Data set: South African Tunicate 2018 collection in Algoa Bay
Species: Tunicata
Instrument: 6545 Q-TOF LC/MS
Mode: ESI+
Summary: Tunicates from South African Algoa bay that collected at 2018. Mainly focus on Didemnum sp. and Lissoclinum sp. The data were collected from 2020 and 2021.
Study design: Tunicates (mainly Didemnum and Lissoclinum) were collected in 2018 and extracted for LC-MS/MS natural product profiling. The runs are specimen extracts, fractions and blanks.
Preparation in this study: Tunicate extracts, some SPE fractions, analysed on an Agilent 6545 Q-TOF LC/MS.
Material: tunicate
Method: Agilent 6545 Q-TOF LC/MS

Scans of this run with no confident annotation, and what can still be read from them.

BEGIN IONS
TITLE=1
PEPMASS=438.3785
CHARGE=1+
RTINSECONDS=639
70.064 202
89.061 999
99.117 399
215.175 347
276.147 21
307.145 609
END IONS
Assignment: Small ions: 99.117 C7H15+, 70.064 C4H8N+. Often a marker: 70.064 (proline immonium); isomers are possible.

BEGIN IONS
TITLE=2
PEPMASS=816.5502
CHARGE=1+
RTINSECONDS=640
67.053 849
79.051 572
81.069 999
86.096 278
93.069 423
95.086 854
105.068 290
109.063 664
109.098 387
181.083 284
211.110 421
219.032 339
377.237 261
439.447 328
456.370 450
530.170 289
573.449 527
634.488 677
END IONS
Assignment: Small ions: 95.086 C7H11+, 93.069 C7H9+, 86.096 C5H12N+, 67.053 C5H7+. Often a marker: 86.096 (leucine or isoleucine immonium); isomers are possible.

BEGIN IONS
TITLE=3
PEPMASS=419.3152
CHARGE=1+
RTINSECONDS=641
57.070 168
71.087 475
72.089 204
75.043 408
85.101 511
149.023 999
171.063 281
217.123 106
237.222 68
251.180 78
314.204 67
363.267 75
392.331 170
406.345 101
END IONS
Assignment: Small ions: 85.101 C6H13+, 75.043 C3H7O2+, 57.070 C4H9+.

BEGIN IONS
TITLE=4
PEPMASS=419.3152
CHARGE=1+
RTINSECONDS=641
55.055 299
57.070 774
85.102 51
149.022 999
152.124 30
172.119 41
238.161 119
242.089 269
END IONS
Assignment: C26H43O4+; most likely C26H42O4 as [M+H]+. No structure assigned. Some main peaks are unassigned, so the spectrum may be mixed.

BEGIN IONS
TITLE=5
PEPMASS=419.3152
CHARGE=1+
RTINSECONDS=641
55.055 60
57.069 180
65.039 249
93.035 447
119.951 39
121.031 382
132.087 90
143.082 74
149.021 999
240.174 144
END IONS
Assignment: The ion is C26H43O4+. This scan alone may not settle the call. Some main peaks are unassigned, so the spectrum may be mixed.

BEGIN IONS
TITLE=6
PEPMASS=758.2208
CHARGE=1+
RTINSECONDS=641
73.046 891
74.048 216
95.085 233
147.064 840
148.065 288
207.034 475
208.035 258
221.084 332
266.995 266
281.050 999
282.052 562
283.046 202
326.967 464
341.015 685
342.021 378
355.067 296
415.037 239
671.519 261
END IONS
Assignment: Small ions: 95.085 C7H11+.

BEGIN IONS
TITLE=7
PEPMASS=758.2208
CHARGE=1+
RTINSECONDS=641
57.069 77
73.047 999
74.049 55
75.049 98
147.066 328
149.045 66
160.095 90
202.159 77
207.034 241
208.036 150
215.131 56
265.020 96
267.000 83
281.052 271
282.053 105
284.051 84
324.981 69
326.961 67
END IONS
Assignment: Likely siloxane background ion.

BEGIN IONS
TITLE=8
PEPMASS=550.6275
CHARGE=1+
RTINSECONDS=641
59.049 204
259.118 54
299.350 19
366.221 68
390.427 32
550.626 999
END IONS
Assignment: The ion is C38H80N+. This scan alone may not settle the call.

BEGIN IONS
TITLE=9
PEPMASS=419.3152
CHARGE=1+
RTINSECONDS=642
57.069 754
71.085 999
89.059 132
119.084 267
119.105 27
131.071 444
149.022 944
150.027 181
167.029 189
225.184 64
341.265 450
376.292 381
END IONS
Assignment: C26H43O4+; most likely C26H42O4 as [M+H]+. No structure assigned.

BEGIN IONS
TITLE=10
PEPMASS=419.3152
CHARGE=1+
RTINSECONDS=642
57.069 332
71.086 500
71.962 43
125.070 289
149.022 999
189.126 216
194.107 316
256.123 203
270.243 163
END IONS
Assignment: The ion is C26H43O4+. This scan alone may not settle the call.

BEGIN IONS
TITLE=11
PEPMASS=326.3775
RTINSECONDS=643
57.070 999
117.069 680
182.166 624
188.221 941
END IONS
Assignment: Best ion formula, uncertain: C22H48N+.

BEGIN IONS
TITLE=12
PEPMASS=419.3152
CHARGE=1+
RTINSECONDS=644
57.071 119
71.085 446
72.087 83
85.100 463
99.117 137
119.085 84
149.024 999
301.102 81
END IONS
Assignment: The ion is C26H43O4+. Likely class: Benzene and substituted derivatives. This scan alone may not settle the call.
Ranked candidates for C26H42O4 [M+H]+: Dinonyl phthalate, CCCCCCCCCOC(=O)c1ccccc1C(=O)OCCCCCCCCC: 8% | Diisononyl phthalate, CC(C)CCCCCCOC(=O)c1ccccc1C(=O)OCCCCCCC(C)C: 8% | Octyl decyl phthalate, CCCCCCCCCCOC(=O)c1ccccc1C(=O)OCCCCCCCC: 7% | 1-O-heptyl 2-O-undecyl benzene-1,2-dicarboxylate, CCCCCCCCCCCOC(=O)c1ccccc1C(=O)OCCCCCCC: 3% | none of these: 74%
Annotated peaks: 149.024 C8H5O3+ | 119.085 C9H11+ | 99.117 C7H15+ | 71.085 C5H11+ | 57.071 C4H9+

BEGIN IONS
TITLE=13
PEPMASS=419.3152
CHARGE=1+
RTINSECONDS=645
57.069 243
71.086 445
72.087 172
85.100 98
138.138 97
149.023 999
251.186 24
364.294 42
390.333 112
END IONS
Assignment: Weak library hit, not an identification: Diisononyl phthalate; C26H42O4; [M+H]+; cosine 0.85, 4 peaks. Ranked ion formulas (unconfirmed): C26H43O4+ (55% of fragment height). The first would be C26H42O4 as [M+H]+. Assuming C26H43O4+: main product ions: 149.023 C8H5O3+, 71.086 C5H11+, 57.069 C4H9+.

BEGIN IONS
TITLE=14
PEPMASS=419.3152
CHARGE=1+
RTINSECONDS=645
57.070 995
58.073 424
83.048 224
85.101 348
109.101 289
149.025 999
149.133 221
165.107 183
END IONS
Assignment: C26H43O4+; most likely C26H42O4 as [M+H]+. No structure assigned. Likely class: Benzene and substituted derivatives.
Ranked candidates for C26H42O4 [M+H]+: Diisononyl phthalate, CC(C)CCCCCCOC(=O)c1ccccc1C(=O)OCCCCCCC(C)C: 30% | Octyl decyl phthalate, CCCCCCCCCCOC(=O)c1ccccc1C(=O)OCCCCCCCC: 7% | Dinonyl phthalate, CCCCCCCCCOC(=O)c1ccccc1C(=O)OCCCCCCCCC: 4% | none of these: 59%
Annotated peaks: 149.133 C11H17+ | 109.101 C8H13+ | 85.101 C6H13+ | 83.048 C5H7O+ | 57.070 C4H9+

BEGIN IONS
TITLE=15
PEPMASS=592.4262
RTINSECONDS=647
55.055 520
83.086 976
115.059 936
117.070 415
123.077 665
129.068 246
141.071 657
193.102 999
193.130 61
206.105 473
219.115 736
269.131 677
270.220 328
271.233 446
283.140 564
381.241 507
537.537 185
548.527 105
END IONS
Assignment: Small ions: 117.070 C9H9+, 83.086 C6H11+, 55.055 C4H7+.

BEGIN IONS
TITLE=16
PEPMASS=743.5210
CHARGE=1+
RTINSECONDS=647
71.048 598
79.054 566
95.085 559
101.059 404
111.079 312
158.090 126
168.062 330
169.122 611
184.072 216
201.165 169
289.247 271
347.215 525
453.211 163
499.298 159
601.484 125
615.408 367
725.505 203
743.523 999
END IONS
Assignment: Small ions: 95.085 C7H11+, 79.054 C6H7+.

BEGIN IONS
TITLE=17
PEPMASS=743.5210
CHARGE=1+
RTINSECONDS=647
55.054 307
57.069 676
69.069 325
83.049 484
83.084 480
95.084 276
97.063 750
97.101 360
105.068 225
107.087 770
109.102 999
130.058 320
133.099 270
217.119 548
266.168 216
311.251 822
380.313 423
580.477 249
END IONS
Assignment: Small ions: 109.102 C8H13+, 97.101 C7H13+, 57.069 C4H9+, 55.054 C4H7+.

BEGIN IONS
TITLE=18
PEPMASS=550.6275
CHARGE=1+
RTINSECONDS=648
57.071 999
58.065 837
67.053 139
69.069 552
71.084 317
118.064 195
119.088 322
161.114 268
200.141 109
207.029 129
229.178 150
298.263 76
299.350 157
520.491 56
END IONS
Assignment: Best ion formula, uncertain: C38H80N+.
Annotated peaks: 69.069 C5H9+ | 58.065 C3H8N+ | 57.071 C4H9+

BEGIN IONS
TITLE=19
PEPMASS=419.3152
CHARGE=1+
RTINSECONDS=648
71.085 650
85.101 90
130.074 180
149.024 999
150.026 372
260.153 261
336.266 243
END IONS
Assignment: Small ions: 85.101 C6H13+, 71.085 C5H11+.

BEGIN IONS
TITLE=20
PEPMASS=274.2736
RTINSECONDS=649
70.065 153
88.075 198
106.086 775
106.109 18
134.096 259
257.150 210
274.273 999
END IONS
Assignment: [M+H]+ of C16H35NO2; a weak lead is Lauryldiethanolamine, CCCCCCCCCCCCN(CCO)CCO or something close to it.
Ranked candidates: Lauryldiethanolamine, CCCCCCCCCCCCN(CCO)CCO as [M+H]+: 55% | Palmitic acid, CCCCCCCCCCCCCCCC(=O)O as [M+NH4]+: 18% | Methyl pentadecanoate, CCCCCCCCCCCCCCC(=O)OC as [M+NH4]+: 3% | none of these: 24%
Annotated peaks: 274.273 C16H36NO2+ precursor | 106.086 C4H12NO2+ (loss of C12H24) | 88.075 C4H10NO+ (loss of C12H26O) | 70.065 C4H8N+

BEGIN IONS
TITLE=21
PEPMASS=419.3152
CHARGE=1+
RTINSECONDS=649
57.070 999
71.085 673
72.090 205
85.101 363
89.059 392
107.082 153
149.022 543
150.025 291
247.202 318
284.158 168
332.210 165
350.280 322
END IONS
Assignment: The ion is C26H43O4+. Likely class: Benzene and substituted derivatives. This scan alone may not settle the call.
Ranked candidates for C26H42O4 [M+H]+: Diisononyl phthalate, CC(C)CCCCCCOC(=O)c1ccccc1C(=O)OCCCCCCC(C)C: 23% | Bis(3,5,5-trimethylhexyl) phthalate, CC(CCOC(=O)c1ccccc1C(=O)OCCC(C)CC(C)(C)C)CC(C)(C)C: 4% | 2-octadecoxycarbonylbenzoic acid, CCCCCCCCCCCCCCCCCCOC(=O)c1ccccc1C(=O)O: 3% | none of these: 70%
Annotated peaks: 350.280 C22H38O3+• | 85.101 C6H13+ | 71.085 C5H11+ | 57.070 C4H9+

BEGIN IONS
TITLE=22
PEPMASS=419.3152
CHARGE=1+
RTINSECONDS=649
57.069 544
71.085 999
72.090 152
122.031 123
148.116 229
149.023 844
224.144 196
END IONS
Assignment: [M+H]+ of C26H42O4; a weak lead is Diisononyl phthalate, CC(C)CCCCCCOC(=O)c1ccccc1C(=O)OCCCCCCC(C)C or something close to it. Likely class: Benzene and substituted derivatives. This scan alone may not settle the call.
Ranked candidates for C26H42O4 [M+H]+: Diisononyl phthalate, CC(C)CCCCCCOC(=O)c1ccccc1C(=O)OCCCCCCC(C)C: 34% | Bis(3,5,5-trimethylhexyl) phthalate, CC(CCOC(=O)c1ccccc1C(=O)OCCC(C)CC(C)(C)C)CC(C)(C)C: 8% | CC(C)CCCCCCCOC(=O)c1ccccc1C(=O)OCCCCCC(C)C: 6% | Dinonyl phthalate, CCCCCCCCCOC(=O)c1ccccc1C(=O)OCCCCCCCCC: 3% | bis(2,6-dimethylheptyl) benzene-1,2-dicarboxylate, CC(C)CCCC(C)COC(=O)c1ccccc1C(=O)OCC(C)CCCC(C)C: 3% | none of these: 46%
Annotated peaks: 149.023 C8H5O3+ | 71.085 C5H11+

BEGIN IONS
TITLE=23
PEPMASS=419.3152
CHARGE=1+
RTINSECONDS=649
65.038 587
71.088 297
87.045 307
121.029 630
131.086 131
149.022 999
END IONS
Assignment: The ion is C26H43O4+. Likely class: Benzene and substituted derivatives.
Annotated peaks: 131.086 C10H11+ | 121.029 C7H5O2+ | 87.045 C4H7O2+ | 65.038 C5H5+

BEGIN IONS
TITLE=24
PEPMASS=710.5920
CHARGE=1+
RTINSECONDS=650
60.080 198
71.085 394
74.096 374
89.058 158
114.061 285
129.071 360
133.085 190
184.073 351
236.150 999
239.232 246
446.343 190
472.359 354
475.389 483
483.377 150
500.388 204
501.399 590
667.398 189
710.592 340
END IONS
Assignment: Small ions: 74.096 C4H12N+, 71.085 C5H11+.

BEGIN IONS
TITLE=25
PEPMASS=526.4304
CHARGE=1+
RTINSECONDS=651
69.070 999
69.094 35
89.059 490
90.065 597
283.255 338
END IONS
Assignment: C27H60NO8+; most likely C27H56O8 as [M+NH4]+. No structure assigned. Likely class: Organooxygen compounds. This scan alone may not settle the call.
Ranked candidates for C27H56O8 [M+NH4]+: CCCCCCCCCCCCCOCCOCCOCCOCCOCCOCCOCCO: 17% | CCCCCCCCCCCC(C)OCCOCCOCCOCCOCCOCCOCCO (in silico): 9% | none of these: 74%
Annotated peaks: 69.070 C5H9+
